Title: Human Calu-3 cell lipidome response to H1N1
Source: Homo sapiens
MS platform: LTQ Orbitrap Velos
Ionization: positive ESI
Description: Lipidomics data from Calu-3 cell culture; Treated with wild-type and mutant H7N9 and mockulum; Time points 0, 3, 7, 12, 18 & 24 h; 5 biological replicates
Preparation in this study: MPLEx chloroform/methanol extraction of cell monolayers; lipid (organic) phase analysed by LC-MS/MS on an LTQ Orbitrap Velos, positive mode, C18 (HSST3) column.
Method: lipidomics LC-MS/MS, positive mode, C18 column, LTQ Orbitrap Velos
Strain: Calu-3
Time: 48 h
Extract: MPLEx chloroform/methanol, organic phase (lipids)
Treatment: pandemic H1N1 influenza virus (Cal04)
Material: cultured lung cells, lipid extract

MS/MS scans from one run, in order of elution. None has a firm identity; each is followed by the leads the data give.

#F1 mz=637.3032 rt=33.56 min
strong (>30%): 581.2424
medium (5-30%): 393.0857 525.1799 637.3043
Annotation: Precursor loses C4H8 to 581.2424. Ranked ion formulas (unconfirmed): C29H49O15+ (score 0.28, explains 89%). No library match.

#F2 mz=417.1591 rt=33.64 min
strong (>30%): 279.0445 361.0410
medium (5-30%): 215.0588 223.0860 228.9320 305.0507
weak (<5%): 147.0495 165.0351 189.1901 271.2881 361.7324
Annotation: Best ion formula, uncertain: C19H31O6P2+. This scan alone may not settle the call.

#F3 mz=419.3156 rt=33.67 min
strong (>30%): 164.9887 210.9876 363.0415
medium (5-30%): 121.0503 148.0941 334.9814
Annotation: Ion formula C26H43O4+; adduct and structure open. This scan alone may not settle the call.

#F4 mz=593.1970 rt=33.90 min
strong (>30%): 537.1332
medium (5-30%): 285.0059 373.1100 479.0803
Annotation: Precursor loses C4H8 to 537.1332. Ranked ion formulas (unconfirmed): C27H33N2O13+ (score 0.23, explains 88%). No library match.

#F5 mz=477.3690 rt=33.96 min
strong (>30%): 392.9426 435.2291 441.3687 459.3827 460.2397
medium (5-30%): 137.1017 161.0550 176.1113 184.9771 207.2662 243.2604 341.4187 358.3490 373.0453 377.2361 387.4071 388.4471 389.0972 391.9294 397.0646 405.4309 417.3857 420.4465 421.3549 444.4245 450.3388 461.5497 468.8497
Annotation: Best ion formula, uncertain: C28H49N2O4+. This scan alone may not settle the call.

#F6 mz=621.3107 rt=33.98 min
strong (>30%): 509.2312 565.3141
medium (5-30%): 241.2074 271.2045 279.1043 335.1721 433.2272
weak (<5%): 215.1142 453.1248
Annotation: Ion formula C33H51O7P2+; adduct and structure open. This scan alone may not settle the call. Much of the strong signal is not assigned to this ion.

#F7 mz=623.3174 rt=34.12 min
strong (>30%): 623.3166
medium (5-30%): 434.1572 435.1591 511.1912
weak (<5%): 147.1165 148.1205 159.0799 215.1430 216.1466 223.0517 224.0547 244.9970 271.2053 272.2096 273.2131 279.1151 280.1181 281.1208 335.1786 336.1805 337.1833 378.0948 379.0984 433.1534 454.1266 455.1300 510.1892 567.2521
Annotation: Best ion formula, uncertain: C33H51O7P2+. The selected precursor is its M+2 isotope peak.

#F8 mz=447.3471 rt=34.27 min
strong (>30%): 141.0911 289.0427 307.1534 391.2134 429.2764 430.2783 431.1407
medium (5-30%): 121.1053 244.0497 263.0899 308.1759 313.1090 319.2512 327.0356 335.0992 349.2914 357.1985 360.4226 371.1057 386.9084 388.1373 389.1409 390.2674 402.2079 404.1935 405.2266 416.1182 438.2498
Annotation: Best ion formula, uncertain: C28H47O4+.

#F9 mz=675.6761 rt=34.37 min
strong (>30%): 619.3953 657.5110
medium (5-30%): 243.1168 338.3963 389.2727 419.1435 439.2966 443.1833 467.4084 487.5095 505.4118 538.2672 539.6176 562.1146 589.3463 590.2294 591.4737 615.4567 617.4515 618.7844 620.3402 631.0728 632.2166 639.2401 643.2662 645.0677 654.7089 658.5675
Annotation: Best ion formula, uncertain: C44H87N2O2+. This ion alone may not settle the call.

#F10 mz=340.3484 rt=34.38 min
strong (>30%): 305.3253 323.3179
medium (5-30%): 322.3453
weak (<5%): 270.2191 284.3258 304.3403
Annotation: A weak lead: FA 22:1 amide, C22H43NO, [M+H]+. The selected precursor is its M+2 isotope peak.

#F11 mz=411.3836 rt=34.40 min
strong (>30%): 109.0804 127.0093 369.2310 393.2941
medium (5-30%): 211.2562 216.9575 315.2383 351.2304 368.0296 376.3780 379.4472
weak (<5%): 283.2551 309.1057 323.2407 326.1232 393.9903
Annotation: Best ion formula, uncertain: C26H51O3+. This scan alone may not settle the call. Much of the strong signal is not assigned to this ion.

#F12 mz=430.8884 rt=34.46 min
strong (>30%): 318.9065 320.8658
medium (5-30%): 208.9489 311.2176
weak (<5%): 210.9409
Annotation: Likely inorganic or metal-containing ion.

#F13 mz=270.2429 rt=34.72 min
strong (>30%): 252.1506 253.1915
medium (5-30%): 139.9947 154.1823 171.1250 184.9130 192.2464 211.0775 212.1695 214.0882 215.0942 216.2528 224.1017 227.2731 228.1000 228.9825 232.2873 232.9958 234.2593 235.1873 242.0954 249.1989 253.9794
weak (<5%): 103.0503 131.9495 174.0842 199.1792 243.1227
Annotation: Best ion formula, uncertain: C16H32NO2+.

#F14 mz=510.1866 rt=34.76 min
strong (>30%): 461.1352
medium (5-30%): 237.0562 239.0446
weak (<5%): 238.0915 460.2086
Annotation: Ranked ion formulas (unconfirmed): C26H28N3O8+ (score 0.16, explains 82%). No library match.

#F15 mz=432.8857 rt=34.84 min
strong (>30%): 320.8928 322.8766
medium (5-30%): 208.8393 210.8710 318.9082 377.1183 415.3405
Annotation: Likely inorganic or metal-containing ion. This scan alone may not settle the call.

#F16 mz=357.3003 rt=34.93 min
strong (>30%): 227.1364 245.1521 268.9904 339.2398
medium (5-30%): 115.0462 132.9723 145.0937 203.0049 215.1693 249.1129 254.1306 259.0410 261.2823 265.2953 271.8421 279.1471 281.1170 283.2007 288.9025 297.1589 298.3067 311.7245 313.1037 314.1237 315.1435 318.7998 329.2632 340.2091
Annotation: Best ion formula, uncertain: C21H41O4+. This scan alone may not settle the call. Much of the strong signal is not assigned to this ion.

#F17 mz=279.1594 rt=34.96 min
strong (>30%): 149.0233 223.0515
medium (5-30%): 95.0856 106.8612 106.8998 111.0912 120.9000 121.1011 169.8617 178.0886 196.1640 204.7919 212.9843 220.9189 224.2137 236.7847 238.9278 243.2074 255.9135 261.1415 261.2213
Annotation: C16H23O4+; most likely C16H22O4 as [M+H]+. No structure assigned. Likely class: Benzene and substituted derivatives.
Assigned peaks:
95.0856 C7H11+
121.1011 C9H13+
149.0233 C8H5O3+

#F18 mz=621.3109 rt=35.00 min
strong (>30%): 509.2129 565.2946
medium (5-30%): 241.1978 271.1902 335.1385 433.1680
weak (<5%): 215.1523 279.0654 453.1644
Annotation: Ion formula C33H51O7P2+; adduct and structure open. This scan alone may not settle the call. Much of the strong signal is not assigned to this ion.

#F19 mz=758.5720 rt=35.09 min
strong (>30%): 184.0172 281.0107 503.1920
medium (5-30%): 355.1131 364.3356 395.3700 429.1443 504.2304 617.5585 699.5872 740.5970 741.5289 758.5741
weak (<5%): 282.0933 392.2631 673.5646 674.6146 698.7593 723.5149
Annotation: Best ion formula, uncertain: C42H81NO8P+. This scan alone may not settle the call.
